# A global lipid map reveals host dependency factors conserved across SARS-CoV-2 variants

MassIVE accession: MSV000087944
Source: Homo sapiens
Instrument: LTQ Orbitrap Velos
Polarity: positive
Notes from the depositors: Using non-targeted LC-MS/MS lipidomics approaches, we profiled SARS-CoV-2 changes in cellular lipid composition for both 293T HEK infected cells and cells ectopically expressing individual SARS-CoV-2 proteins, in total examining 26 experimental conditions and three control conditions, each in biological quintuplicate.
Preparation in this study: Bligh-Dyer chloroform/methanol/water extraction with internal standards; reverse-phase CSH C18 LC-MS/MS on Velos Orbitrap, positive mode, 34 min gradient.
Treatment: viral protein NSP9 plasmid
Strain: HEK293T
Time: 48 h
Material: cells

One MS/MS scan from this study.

dict(id="S1", rt_s=179, precursor=393.2880, charge="1+", peak_list=[(128.9545, 60), (198.0971, 56), (272.1664, 51), (285.0511, 52), (348.9613, 54), (376.2620, 999, "C21H34N3O3+")])
Ion formula probably C21H37N4O3+.
